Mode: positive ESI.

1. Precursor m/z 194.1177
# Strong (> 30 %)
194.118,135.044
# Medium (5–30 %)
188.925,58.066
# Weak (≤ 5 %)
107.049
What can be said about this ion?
Tentatively (4-carboxyphenyl)methyl-trimethylazanium, C[N+](C)(C)Cc1ccc(C(=O)O)cc1 (C11H16NO2, [M]+). Observed at 0.0 min.
Annotated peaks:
m/z 58.066 C3H8N+
m/z 107.049 C7H7O+
m/z 135.044 C8H7O2+
m/z 194.118 C11H16NO2+ precursor
Chance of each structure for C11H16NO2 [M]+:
(4-carboxyphenyl)methyl-trimethylazanium, C[N+](C)(C)Cc1ccc(C(=O)O)cc1 (0.58)
(3-carboxyphenyl)methyl-trimethylazanium, C[N+](C)(C)Cc1cccc(C(=O)O)c1 (0.06)
something else (0.36)

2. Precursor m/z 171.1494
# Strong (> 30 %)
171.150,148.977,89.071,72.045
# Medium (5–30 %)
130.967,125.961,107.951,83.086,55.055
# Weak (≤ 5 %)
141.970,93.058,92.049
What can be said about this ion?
[M+H]+ of C9H18N2O; a weak lead is 3-Cyclohexyl-1,1-dimethylurea, CN(C)C(=O)NC1CCCCC1 or something close to it. Observed at 0.0 min.
Annotated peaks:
m/z 55.055 C4H7+
m/z 72.045 C3H6NO+
m/z 83.086 C6H11+
m/z 89.071 C3H9N2O+
m/z 171.150 C9H19N2O+ precursor
Chance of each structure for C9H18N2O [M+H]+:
3-Cyclohexyl-1,1-dimethylurea, CN(C)C(=O)NC1CCCCC1 (0.35)
something else (0.65)

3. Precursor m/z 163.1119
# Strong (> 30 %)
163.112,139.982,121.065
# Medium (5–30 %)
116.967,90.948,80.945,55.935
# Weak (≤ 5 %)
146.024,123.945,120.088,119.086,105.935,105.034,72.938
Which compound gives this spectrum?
Likely formula C11H14O ([M+H]+, ion C11H15O+). Observed at 0.1 min.
Annotated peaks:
m/z 105.034 C7H5O+
m/z 121.065 C8H9O+
m/z 163.112 C11H15O+ precursor
Chance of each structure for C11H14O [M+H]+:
4'-Isopropylacetophenone, CC(=O)c1ccc(C(C)C)cc1 (0.44)
something else (0.56)

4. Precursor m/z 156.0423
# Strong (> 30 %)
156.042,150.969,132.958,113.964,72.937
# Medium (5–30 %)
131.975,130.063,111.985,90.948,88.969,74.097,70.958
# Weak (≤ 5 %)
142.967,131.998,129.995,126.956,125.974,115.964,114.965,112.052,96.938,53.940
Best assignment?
Reads as inorganic or metal-containing ion. A better scan would help confirm this. Observed at 0.1 min.

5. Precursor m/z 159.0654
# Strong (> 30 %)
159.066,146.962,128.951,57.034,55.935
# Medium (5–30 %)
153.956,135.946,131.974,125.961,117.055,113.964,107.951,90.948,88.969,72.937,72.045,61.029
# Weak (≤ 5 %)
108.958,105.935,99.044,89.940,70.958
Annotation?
Tentative composition C7H11O4+. May be an in-source fragment. Much of the strong signal is not assigned to this ion. Observed at 0.1 min.

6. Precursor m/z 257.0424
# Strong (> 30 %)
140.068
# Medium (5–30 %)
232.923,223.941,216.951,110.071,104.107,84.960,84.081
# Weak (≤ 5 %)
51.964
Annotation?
Tentative composition C7H14O8P+. Another ion of the same compound would help confirm this. Much of the strong signal is not assigned to this ion. Observed at 0.2 min.

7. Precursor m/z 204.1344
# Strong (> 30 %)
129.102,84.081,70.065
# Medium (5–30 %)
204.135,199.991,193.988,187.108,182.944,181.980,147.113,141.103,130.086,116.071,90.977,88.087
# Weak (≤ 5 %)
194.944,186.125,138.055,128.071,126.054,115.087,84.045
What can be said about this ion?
[M+H]+ of C8H17N3O3; a weak lead is GK dipeptide, NCCCCC(NC(=O)CN)C(=O)O or something close to it. Class: Carboxylic acids and derivatives. Observed at 0.2 min.
Annotated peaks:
m/z 70.065 C4H8N+
m/z 84.081 C5H10N+
m/z 88.087 C3H10N3+
m/z 115.087 C5H11N2O+
m/z 116.071 C5H10NO2+
m/z 129.102 C6H13N2O+
m/z 130.086 C6H12NO2+
m/z 141.103 C7H13N2O+
m/z 147.113 C6H15N2O2+
m/z 187.108 C8H15N2O3+
m/z 204.135 C8H18N3O3+ precursor
Chance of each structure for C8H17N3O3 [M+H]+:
GK dipeptide, NCCCCC(NC(=O)CN)C(=O)O (0.70)
something else (0.30)

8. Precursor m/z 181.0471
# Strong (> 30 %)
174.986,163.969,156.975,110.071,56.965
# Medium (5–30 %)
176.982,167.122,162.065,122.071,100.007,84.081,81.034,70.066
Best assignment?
Reads as inorganic or metal-containing ion. Observed at 0.2 min.

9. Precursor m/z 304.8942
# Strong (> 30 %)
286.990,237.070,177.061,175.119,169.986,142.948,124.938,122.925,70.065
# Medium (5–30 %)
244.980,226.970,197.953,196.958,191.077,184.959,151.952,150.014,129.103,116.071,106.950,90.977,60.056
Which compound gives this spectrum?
Reads as inorganic or metal-containing ion. A better scan would help confirm this. Observed at 0.2 min.

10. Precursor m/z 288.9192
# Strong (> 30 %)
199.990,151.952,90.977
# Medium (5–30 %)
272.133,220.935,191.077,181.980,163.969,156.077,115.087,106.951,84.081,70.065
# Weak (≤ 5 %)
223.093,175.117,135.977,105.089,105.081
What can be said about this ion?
Reads as inorganic or metal-containing ion. Observed at 0.2 min.

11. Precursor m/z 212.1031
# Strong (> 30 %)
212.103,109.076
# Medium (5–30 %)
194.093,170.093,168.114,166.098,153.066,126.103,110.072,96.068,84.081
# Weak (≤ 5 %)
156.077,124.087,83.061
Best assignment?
[M+H]+ of C9H13N3O3, probably N-Acetyl-3-methylhistidine, CC(=O)NC(Cc1cncn1C)C(=O)O. Observed at 0.2 min.
Annotated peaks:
m/z 84.081 C5H10N+
m/z 109.076 C6H9N2+
m/z 110.072 C5H8N3+ histidine immonium
m/z 126.103 C6H12N3+
m/z 153.066 C7H9N2O2+ from *C(Cc1cncn1C)C(=O)O
m/z 166.098 C8H12N3O+
m/z 168.114 C8H14N3O+
m/z 170.093 C7H12N3O2+
m/z 194.093 C9H12N3O2+
m/z 212.103 C9H14N3O3+ precursor
Chance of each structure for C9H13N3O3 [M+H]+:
N-Acetyl-3-methylhistidine, CC(=O)NC(Cc1cncn1C)C(=O)O (0.71)
N-Acetyl-1-methyl-histidine, CC(=O)NC(Cc1cn(C)cn1)C(=O)O (0.07)
something else (0.22)

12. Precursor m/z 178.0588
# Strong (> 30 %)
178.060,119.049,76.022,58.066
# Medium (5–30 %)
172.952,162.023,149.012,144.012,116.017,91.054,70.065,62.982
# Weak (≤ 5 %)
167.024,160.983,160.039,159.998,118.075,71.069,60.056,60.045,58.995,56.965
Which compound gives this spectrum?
Tentative composition C6H9N3NaO2+. Observed at 0.2 min.

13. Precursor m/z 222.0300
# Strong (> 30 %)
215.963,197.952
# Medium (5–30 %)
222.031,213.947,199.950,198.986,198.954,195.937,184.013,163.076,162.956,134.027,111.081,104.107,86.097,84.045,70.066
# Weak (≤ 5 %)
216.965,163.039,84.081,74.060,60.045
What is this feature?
Reads as inorganic or metal-containing ion. Observed at 0.3 min.

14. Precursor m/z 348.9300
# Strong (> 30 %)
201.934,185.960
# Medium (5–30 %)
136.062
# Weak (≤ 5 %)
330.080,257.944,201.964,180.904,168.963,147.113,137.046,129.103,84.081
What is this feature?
Reads as inorganic or metal-containing ion. Observed at 0.3 min.

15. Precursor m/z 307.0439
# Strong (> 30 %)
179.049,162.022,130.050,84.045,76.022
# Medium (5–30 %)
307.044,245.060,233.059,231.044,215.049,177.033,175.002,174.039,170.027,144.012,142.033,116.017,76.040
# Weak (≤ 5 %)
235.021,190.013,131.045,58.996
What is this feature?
Precursor loses C5H8O4 to 175.002. Fragments with one fitting formula: 130.050 C5H8NO3+, 84.045 C4H6NO+, 76.040 C2H6NO2+. Commonly read as 84.045 (glutamate or glutamine fragment), though other structures fit. Observed at 0.3 min.

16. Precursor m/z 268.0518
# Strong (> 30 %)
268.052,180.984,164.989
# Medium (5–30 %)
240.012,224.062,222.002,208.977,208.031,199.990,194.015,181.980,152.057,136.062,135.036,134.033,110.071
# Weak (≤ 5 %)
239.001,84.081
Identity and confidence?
[M+K]+ of C9H15N3O2S, probably Ergothioneine, C[N+](C)(C)C(Cc1cnc([S-])[nH]1)C(=O)O. Class: Carboxylic acids and derivatives. Another ion of the same compound would help confirm this. Observed at 0.3 min.
Annotated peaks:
m/z 110.071 C5H8N3+ histidine immonium
m/z 164.989 C5H6KN2S+
m/z 180.984 C5H6KN2OS+
m/z 194.015 C6H9KN3S+
m/z 199.990 C4H7KN3O2S+
m/z 208.031 C7H11KN3S+
m/z 224.062 C8H15KN3S+
m/z 268.052 C9H15KN3O2S+ precursor

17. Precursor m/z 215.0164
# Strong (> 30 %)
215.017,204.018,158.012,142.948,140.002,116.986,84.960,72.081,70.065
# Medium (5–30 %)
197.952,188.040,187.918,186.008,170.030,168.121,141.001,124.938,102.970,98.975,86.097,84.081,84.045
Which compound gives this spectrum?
Unknown. Observed at 0.3 min.

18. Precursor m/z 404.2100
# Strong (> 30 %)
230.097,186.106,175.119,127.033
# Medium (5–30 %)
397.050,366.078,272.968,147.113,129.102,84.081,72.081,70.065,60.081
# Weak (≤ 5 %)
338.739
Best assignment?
Fragments with one fitting formula: 147.113 C6H15N2O2+, 129.102 C6H13N2O+, 84.081 C5H10N+, 72.081 C4H10N+, 70.065 C4H8N+, 60.081 C3H10N+. Commonly read as 84.081 (lysine or pipecolate immonium), though other structures fit. Observed at 0.3 min.

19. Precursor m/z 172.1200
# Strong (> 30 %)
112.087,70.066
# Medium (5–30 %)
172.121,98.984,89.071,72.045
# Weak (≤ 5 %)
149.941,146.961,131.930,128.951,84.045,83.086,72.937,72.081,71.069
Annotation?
Likely formula C6H13N5O ([M+H]+, ion C6H14N5O+). Observed at 0.3 min.
Annotated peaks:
m/z 70.066 C4H8N+
m/z 72.045 C3H6NO+
m/z 89.071 C3H9N2O+
m/z 112.087 C5H10N3+
m/z 172.121 C6H14N5O+ precursor

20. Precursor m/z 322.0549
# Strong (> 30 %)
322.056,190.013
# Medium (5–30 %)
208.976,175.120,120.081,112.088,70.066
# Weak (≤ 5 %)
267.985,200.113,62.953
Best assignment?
Precursor loses C5H8O4 to 190.013. Fragments with one fitting formula: 120.081 C8H10N+, 70.066 C4H8N+. Commonly read as 120.081 (phenylalanine immonium), though other structures fit. Tentative formulas, best first: C15H13FNO4S+ (53% of fragment height). Observed at 0.3 min.

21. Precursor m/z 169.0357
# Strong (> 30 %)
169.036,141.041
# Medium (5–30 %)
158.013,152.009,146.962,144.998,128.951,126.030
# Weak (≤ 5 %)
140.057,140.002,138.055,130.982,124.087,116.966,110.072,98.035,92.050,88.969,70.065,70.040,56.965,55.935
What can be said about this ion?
[M+H]+ of C5H4N4O3, probably Uric acid, O=c1[nH]c(=O)c2[nH]c(O)nc2[nH]1. Class: Imidazopyrimidines. Observed at 0.3 min.
Annotated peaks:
m/z 98.035 C3H4N3O+
m/z 126.030 C4H4N3O2+
m/z 141.041 C4H5N4O2+
m/z 169.036 C5H5N4O3+ precursor
Chance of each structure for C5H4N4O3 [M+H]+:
Uric acid, O=c1[nH]c(=O)c2[nH]c(O)nc2[nH]1 (0.85)
2,4-dihydro-1H-pyrazolo[4,3-d]pyrimidine-3,5,7-trione, O=c1[nH]c(=O)c2[nH][nH]c(=O)c2[nH]1 (0.03)
something else (0.12)

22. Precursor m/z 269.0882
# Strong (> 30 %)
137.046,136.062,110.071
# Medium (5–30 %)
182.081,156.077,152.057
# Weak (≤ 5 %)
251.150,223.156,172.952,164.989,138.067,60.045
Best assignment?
[M+H]+ of C10H12N4O5, probably Inosine, O=c1nc[nH]c2c1ncn2C1OC(CO)C(O)C1O. Observed at 0.4 min.
Annotated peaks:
m/z 110.071 C5H8N3+
m/z 137.046 C5H5N4O+ from *n1cnc2c(=O)nc[nH]c21
m/z 156.077 C6H10N3O2+
m/z 182.081 C9H12NO3+
Chance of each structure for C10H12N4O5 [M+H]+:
Inosine, O=c1nc[nH]c2c1ncn2C1OC(CO)C(O)C1O (0.84)
something else (0.16)

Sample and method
Organism or sample type: Mus musculus
MS platform: Q Exactive
Sample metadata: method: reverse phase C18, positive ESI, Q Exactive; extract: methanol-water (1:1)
Title: ABX 3D Mouse Plates 1-16
